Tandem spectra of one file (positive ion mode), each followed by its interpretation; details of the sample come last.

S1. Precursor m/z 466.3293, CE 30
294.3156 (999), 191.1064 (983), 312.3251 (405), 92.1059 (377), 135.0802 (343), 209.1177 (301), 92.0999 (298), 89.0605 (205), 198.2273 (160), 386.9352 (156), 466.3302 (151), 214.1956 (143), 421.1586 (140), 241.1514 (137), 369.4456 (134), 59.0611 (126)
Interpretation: Likely formula C23H48NO6P ([M+H]+, ion C23H49NO6P+). Class: Glycerophospholipids. A better scan would help confirm this. (p = 0.89) The spectrum may be mixed. Retention 2.2 min.
Assigned peaks: 466.3302 C23H49NO6P+ precursor | 294.3156 C20H40N+ | 209.1177 C12H17O3+ | 191.1064 C12H15O2+ | 135.0802 C9H11O+
Ranked candidates for C23H48NO6P [M+H]+: CCCCCCCCC=CCCCCCCCCNCCOP(=O)(O)OCC(O)CO (in silico) (11%) | CCCCCCCCC=CCCCCCCCCC(CN)OP(=O)(O)OCC(O)CO (5%) | none of these (84%)

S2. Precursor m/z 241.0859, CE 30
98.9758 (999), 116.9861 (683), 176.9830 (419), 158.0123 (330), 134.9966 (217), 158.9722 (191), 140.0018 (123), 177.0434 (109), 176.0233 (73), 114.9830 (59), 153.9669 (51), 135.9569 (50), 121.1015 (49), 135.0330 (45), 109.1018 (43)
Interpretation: Reads as calcium adduct ion (CaC9H17N2O3+). (p = 0.76) The spectrum may be mixed. Retention 2.2 min.

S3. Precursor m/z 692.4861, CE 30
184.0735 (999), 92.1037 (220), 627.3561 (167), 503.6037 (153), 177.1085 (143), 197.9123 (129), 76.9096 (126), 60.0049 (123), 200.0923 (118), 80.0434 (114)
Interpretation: Tentative composition C36H71NO9P+. A better scan would help confirm this. Much of the strong signal is not assigned to this ion. Retention 2.2 min.

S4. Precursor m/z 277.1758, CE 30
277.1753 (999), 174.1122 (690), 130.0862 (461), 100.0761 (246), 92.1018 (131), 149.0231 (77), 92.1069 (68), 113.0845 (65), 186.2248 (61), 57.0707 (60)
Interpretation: Tentative composition C12H25N2O5+. (p = 0.81). Retention 2.1 min.
Assigned peaks: 277.1753 C12H25N2O5+ precursor | 174.1122 C8H16NO3+ | 149.0231 C8H5O3+ | 130.0862 C6H12NO2+ | 100.0761 C5H10NO+ | 57.0707 C4H9+

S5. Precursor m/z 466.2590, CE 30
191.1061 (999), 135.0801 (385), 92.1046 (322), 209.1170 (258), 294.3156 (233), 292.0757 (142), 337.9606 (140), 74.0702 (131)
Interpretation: Tentative composition C28H36NO5+. A better scan would help confirm this. Retention 2.1 min.

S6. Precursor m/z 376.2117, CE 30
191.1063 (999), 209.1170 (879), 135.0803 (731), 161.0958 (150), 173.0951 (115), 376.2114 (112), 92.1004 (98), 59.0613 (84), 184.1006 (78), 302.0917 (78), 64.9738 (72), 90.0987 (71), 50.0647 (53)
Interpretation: [M+NH4]+ of C21H26O5, probably Bisphenol A (2,3-dihydroxypropyl) glycidyl ether, CC(C)(c1ccc(OCC(O)CO)cc1)c1ccc(OCC2CO2)cc1. Class: Benzene and substituted derivatives. (p = 0.88). Retention 2.1 min.
Assigned peaks: 376.2114 C21H30NO5+ precursor | 209.1170 C12H17O3+ (piece *C(C)(C)c1ccc(OCC(O)CO)cc1) | 191.1063 C12H15O2+ (piece *C(C)(C)c1ccc(OCC2CO2)cc1) | 161.0958 C11H13O+ | 135.0803 C9H11O+
Ranked candidates for C21H26O5 [M+NH4]+: Bisphenol A (2,3-dihydroxypropyl) glycidyl ether, CC(C)(c1ccc(OCC(O)CO)cc1)c1ccc(OCC2CO2)cc1 (88%) | none of these (12%)

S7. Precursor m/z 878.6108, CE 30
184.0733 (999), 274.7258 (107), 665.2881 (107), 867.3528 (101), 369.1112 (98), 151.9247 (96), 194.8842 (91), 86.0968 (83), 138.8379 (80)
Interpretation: Tentative composition C46H89NO12P+. (p = 0.63). Retention 2.2 min.
Assigned peaks: 369.1112 C17H22O7P+ | 184.0733 C5H15NO4P+ | 86.0968 C5H12N+
Ranked candidates for C46H90NO13P [M+H-H2O]+: CCCCCCCCCCCCCCCC(=O)OCC(COC1OC(COP(=O)([O-])OCC[N+](C)(C)C)C(O)C(O)C1O)OC(=O)CCCCCCCCCCCCCCC (46%) | none of these (54%)

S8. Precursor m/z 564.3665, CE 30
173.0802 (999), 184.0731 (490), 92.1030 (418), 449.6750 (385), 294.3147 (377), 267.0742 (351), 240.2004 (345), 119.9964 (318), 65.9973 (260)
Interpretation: Tentative composition C28H55NO8P+. A better scan would help confirm this. Retention 2.1 min.

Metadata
Organism or sample type: Homo sapiens
Mass spectrometer: Thermo Q Exactive Orbitrap
Method: lipidomics, positive mode
Material: cultured CD34+-derived reticulocytes
Extract: MeOH:MeCN:H2O (5:3:2)
Dataset: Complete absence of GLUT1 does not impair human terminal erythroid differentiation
